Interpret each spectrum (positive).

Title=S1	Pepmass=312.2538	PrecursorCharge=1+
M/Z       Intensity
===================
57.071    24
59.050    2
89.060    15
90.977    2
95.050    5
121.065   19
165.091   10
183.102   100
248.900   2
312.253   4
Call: Likely NP-40, CC(C)(C)CC(C)(C)c1ccc(OCCOCCO)cc1 (C18H30O3, [M+NH4]+). Confidence 0.73. RT 29.4 min.
Peaks:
312.253 = precursor
183.102 = C10H15O3+ (*c1ccc(OCCOCCO)cc1)
165.091 = C10H13O2+
121.065 = C8H9O+
95.050 = C6H7O+
57.071 = C4H9+ (*C(C)(C)C)
Ranked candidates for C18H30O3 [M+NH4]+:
73% NP-40, CC(C)(C)CC(C)(C)c1ccc(OCCOCCO)cc1
27% something else

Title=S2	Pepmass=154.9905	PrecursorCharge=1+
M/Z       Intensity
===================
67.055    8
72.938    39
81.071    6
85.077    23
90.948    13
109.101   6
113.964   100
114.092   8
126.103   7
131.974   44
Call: Reads as iron adduct ion (FeC4H7N2O+). Confidence 0.96. RT 29.5 min.

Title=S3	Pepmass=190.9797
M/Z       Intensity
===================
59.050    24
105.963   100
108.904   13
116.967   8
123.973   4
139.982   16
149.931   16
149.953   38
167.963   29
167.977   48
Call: Likely inorganic or metal-containing ion. Confidence 0.80. RT 29.5 min.

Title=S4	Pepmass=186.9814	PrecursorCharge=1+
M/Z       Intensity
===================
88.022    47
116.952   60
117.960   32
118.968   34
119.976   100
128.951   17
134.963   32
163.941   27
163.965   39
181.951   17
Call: Likely inorganic or metal-containing ion. Confidence 0.80. RT 29.5 min.

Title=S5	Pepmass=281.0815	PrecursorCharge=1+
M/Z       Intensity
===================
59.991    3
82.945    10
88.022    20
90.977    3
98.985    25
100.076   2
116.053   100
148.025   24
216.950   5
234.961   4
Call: [M+H]+ of C10H20N2OS3; a weak lead is S-(diethylcarbamothioylsulfanyl) N,N-diethylcarbamothioate, CCN(CC)C(=O)SSC(=S)N(CC)CC or something close to it. Confidence 0.52. RT 29.5 min.
Peaks:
148.025 = C5H10NS2+
116.053 = C5H10NS+
88.022 = C3H6NS+
Ranked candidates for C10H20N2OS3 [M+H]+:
41% S-(diethylcarbamothioylsulfanyl) N,N-diethylcarbamothioate, CCN(CC)C(=O)SSC(=S)N(CC)CC
59% something else

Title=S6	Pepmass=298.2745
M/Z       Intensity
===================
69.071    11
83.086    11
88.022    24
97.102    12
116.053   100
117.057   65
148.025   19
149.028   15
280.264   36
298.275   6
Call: Ion formula C18H36NO2+; adduct and structure open. Some main peaks are unassigned, so the spectrum may be mixed. RT 29.6 min.

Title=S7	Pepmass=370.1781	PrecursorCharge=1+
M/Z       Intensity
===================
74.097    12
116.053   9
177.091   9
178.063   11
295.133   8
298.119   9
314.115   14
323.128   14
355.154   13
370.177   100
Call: Ion formula probably C20H29KNO3+. Another ion of the same compound would help confirm this. Confidence 0.53. RT 29.7 min.
Peaks:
370.177 = precursor
323.128 = C18H22KNO2+•
314.115 = C16H21KNO3+
295.133 = C17H22KNO+•
178.063 = C8H13KNO+
177.091 = C11H13O2+
74.097 = C4H12N+

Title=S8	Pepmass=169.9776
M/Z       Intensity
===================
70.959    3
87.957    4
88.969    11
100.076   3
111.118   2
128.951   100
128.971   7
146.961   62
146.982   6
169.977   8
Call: Likely inorganic or metal-containing ion. Confidence 0.80. RT 29.7 min.

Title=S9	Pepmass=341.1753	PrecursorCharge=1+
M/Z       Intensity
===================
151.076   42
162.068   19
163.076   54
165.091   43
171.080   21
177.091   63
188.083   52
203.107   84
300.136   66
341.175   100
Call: [M+H]+ of C21H24O4; a weak lead is C=CCc1cc(OC)c2c(c1)C(C)C(c1ccc(OC)c(OC)c1)O2 or something close to it. Confidence 0.50. RT 29.9 min.
Peaks:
341.175 = precursor
300.136 = C18H20O4+•
203.107 = C13H15O2+
188.083 = C12H12O2+•
177.091 = C11H13O2+
171.080 = C12H11O+
165.091 = C10H13O2+
163.076 = C10H11O2+
162.068 = C10H10O2+•
151.076 = C9H11O2+
Ranked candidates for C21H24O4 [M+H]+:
18% C=CCc1cc(OC)c2c(c1)C(C)C(c1ccc(OC)c(OC)c1)O2
10% C=CCc1cc(OC)cc2c1OC(c1ccc(OC)c(OC)c1)C2C
72% something else

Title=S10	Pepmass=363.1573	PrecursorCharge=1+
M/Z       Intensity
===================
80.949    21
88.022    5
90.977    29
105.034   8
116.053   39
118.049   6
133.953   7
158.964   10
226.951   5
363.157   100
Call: Ion formula C21H24NaO4+; adduct and structure open. Another ion of the same compound would help confirm this. RT 29.9 min.

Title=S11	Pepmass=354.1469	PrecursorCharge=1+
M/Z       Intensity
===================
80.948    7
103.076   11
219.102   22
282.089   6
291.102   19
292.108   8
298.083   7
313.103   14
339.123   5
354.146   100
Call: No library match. Formula: undetermined. Mass differences fit C4H8 to 298.083. Small ions: 103.076 C5H11O2+. RT 30.2 min.

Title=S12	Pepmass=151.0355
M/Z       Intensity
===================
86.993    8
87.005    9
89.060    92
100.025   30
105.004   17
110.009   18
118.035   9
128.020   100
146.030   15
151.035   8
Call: Reads as magnesium adduct ion (MgC5H7N2O2+). Confidence 0.60. RT 30.3 min.

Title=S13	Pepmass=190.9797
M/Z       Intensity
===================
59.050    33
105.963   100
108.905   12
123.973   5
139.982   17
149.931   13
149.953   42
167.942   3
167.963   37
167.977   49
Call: Likely inorganic or metal-containing ion. Confidence 0.80. RT 30.3 min.

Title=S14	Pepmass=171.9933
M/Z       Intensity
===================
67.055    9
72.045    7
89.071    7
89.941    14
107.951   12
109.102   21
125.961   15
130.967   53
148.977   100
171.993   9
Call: Likely inorganic or metal-containing ion. Confidence 0.80. RT 30.3 min.

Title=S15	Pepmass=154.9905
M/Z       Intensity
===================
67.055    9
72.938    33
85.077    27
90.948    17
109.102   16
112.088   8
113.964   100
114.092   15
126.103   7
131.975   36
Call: Reads as iron adduct ion (FeC4H7N2O+). Confidence 0.96. RT 30.4 min.

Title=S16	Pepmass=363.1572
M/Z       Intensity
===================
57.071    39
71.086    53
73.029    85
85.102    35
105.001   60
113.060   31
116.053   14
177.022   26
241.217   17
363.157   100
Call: Likely formula C21H24O4 ([M+Na]+, ion C21H24NaO4+). Another ion of the same compound would help confirm this. Confidence 0.77. RT 30.4 min.
Peaks:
363.157 = precursor
113.060 = C6H9O2+
85.102 = C6H13+
73.029 = C3H5O2+
71.086 = C5H11+
57.071 = C4H9+

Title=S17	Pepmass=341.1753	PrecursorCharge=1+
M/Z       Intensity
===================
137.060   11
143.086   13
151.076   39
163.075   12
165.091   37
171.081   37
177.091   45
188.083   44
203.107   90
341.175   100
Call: [M+H]+ of C21H24O4; a weak lead is C=CCc1cc(OC)c2c(c1)C(C)C(c1ccc(OC)c(OC)c1)O2 or something close to it. Confidence 0.50. RT 30.4 min.
Peaks:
341.175 = precursor
203.107 = C13H15O2+
188.083 = C12H12O2+•
177.091 = C11H13O2+
171.081 = C12H11O+
165.091 = C10H13O2+
163.075 = C10H11O2+
151.076 = C9H11O2+
143.086 = C11H11+
137.060 = C8H9O2+
Ranked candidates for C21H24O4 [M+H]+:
18% C=CCc1cc(OC)c2c(c1)C(C)C(c1ccc(OC)c(OC)c1)O2
10% C=CCc1cc(OC)cc2c1OC(c1ccc(OC)c(OC)c1)C2C
72% something else

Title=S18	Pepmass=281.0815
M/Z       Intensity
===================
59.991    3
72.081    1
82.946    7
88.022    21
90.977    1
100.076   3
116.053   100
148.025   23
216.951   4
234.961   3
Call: [M+H]+ of C10H20N2OS3; a weak lead is S-(diethylcarbamothioylsulfanyl) N,N-diethylcarbamothioate, CCN(CC)C(=O)SSC(=S)N(CC)CC or something close to it. Confidence 0.52. RT 30.5 min.
Peaks:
148.025 = C5H10NS2+
116.053 = C5H10NS+
88.022 = C3H6NS+
Ranked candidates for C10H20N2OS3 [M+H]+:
42% S-(diethylcarbamothioylsulfanyl) N,N-diethylcarbamothioate, CCN(CC)C(=O)SSC(=S)N(CC)CC
58% something else

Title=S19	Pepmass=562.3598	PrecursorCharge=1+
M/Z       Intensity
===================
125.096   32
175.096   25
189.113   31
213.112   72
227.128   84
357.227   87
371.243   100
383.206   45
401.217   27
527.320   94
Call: Ion formula probably C28H52NO10+. RT 30.6 min.
Peaks:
401.217 = C20H33O8+
371.243 = C20H35O6+
357.227 = C19H33O6+
227.128 = C12H19O4+
213.112 = C11H17O4+
189.113 = C9H17O4+
175.096 = C8H15O4+
125.096 = C8H13O+

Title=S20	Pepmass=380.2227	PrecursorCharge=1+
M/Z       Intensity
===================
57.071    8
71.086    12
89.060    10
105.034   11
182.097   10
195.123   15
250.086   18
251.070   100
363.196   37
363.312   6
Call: Ion formula probably C24H30NO3+. Confidence 0.80. RT 30.6 min.
Peaks:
363.196 = C24H27O3+
251.070 = C16H11O3+
250.086 = C16H12NO2+
182.097 = C13H12N+
105.034 = C7H5O+
71.086 = C5H11+
57.071 = C4H9+

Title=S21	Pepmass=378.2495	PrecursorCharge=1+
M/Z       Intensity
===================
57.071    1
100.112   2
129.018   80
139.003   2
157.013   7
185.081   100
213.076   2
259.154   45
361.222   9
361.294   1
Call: Likely Tributyl citrate, CCCCOC(=O)CC(O)(CC(=O)OCCCC)C(=O)OCCCC (C18H32O7, [M+NH4]+). Class: Carboxylic acids and derivatives. Confidence 0.71. RT 31.0 min.
Peaks:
361.222 = C18H33O7+
259.154 = C13H23O5+
185.081 = C9H13O4+
157.013 = C6H5O5+
129.018 = C5H5O4+
Ranked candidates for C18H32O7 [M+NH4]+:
71% Tributyl citrate, CCCCOC(=O)CC(O)(CC(=O)OCCCC)C(=O)OCCCC
8% dibutyl 2-(1-butylperoxyethenyl)-2-hydroxybutanedioate, C=C(OOCCCC)C(O)(CC(=O)OCCCC)C(=O)OCCCC
7% tris(2-methylpropyl) 2-hydroxypropane-1,2,3-tricarboxylate, CC(C)COC(=O)CC(O)(CC(=O)OCC(C)C)C(=O)OCC(C)C
4% CCCCOC(=O)CC(O)(CC(=O)OCC(C)C)C(=O)OCCCC
3% tributyl 1-hydroxypropane-1,2,3-tricarboxylate, CCCCOC(=O)CC(C(=O)OCCCC)C(O)C(=O)OCCCC
7% something else

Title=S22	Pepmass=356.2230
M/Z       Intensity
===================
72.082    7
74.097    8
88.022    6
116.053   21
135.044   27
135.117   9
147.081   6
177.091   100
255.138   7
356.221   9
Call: Ion formula C22H30NO3+; adduct and structure open. Class: Benzodioxoles. This scan alone may not settle the call. Confidence 0.93. RT 31.2 min.
Peaks:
356.221 = precursor
255.138 = C17H19O2+
177.091 = C11H13O2+
147.081 = C10H11O+
135.117 = C10H15+
135.044 = C8H7O2+
74.097 = C4H12N+
72.082 = C4H10N+

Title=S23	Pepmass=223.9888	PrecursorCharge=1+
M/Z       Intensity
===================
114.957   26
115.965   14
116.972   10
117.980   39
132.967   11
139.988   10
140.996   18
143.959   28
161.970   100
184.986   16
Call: Likely inorganic or metal-containing ion. Confidence 0.80. RT 31.2 min.

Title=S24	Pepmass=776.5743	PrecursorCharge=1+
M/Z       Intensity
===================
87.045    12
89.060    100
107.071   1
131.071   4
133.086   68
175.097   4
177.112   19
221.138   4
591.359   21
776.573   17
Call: Ion formula probably C38H82NO14+. Class: Organooxygen compounds. Confidence 0.50. RT 31.4 min.
Peaks:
776.573 = precursor
591.359 = C26H55O14+
177.112 = C8H17O4+
175.097 = C8H15O4+
133.086 = C6H13O3+
131.071 = C6H11O3+
89.060 = C4H9O2+
87.045 = C4H7O2+
Ranked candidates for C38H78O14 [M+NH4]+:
42% CCCCCCCCCCCCOCCOCCOCCOCCOCCOCCOCCOCCOCCOCCOCCOCCOCCO
58% something else

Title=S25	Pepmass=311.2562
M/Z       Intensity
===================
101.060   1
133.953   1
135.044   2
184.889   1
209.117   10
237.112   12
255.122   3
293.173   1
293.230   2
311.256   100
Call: Ion formula C17H36NaO3+; adduct and structure open. Another ion of the same compound would help confirm this. RT 31.5 min.

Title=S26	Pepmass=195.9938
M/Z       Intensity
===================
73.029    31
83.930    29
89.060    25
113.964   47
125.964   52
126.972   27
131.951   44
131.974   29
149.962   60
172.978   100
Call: Likely inorganic or metal-containing ion. Confidence 0.80. RT 31.6 min.

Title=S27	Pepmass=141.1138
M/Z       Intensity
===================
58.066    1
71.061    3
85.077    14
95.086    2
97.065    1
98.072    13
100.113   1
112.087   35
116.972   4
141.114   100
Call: Likely Methenamine, C1N2CN3CN1CN(C2)C3 (C6H12N4, [M+H]+). Class: Diazinanes. Confidence 0.73. RT 31.7 min.
Peaks:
141.114 = precursor
112.087 = C5H10N3+
98.072 = C4H8N3+
85.077 = C4H9N2+
71.061 = C3H7N2+
Ranked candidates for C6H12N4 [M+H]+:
73% Methenamine, C1N2CN3CN1CN(C2)C3
27% something else

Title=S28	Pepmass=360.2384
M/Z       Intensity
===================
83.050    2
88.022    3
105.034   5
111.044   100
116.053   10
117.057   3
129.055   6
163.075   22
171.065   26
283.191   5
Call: Ion formula probably C18H34NO6+. Confidence 0.71. RT 31.7 min.
Peaks:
283.191 = C16H27O4+
171.065 = C8H11O4+
163.075 = C10H11O2+
129.055 = C6H9O3+
111.044 = C6H7O2+
105.034 = C7H5O+

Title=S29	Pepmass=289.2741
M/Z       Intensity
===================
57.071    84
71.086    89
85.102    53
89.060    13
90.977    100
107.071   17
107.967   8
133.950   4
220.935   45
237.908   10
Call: Likely formula C17H36O3 ([M+H]+, ion C17H37O3+). Class: Organooxygen compounds. Confidence 0.96. RT 31.8 min.
Peaks:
107.071 = C4H11O3+
85.102 = C6H13+
71.086 = C5H11+
57.071 = C4H9+
Ranked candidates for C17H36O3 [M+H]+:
30% 2-(2-tridecoxyethoxy)ethanol, CCCCCCCCCCCCCOCCOCCO
4% 2-[2-(11-methyldodecoxy)ethoxy]ethanol, CC(C)CCCCCCCCCCOCCOCCO
66% something else

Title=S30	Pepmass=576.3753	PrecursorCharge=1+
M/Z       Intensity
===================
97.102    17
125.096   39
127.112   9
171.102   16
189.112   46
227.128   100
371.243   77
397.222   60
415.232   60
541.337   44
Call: Ion formula probably C29H54NO10+. RT 31.9 min.
Peaks:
541.337 = C29H49O9+
415.232 = C21H35O8+
371.243 = C20H35O6+
227.128 = C12H19O4+
189.112 = C9H17O4+
171.102 = C9H15O3+
127.112 = C8H15O+
125.096 = C8H13O+
97.102 = C7H13+

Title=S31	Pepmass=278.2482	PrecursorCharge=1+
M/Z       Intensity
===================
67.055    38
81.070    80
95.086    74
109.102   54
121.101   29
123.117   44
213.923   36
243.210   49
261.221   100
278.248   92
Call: Likely the lipid FA 18:3 amide (C18H31NO, [M+H]+). Confidence 0.77. RT 32.0 min.
Peaks:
278.248 = precursor
261.221 = C18H29O+
243.210 = C18H27+
123.117 = C9H15+
121.101 = C9H13+
109.102 = C8H13+
95.086 = C7H11+
81.070 = C6H9+
67.055 = C5H7+

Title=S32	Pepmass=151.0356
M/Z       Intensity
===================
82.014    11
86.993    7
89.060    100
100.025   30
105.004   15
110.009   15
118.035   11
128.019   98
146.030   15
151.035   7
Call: Reads as magnesium adduct ion (MgC5H7N2O2+). Confidence 0.60. RT 32.0 min.

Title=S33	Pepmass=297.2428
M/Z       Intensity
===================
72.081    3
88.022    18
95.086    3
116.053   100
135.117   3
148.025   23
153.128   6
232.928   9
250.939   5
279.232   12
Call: Ion formula C18H33O3+; adduct and structure open. Another ion of the same compound would help confirm this. Some main peaks are unassigned, so the spectrum may be mixed. RT 32.0 min.

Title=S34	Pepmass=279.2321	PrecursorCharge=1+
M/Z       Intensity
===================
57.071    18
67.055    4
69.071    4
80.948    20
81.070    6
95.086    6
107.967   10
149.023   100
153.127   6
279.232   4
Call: Ion formula C18H31O2+; adduct and structure open. Some main peaks are unassigned, so the spectrum may be mixed. RT 32.1 min.

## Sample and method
Species: Piper nigrum
Instrument: Q Exactive
Sample: material: leaf
Title: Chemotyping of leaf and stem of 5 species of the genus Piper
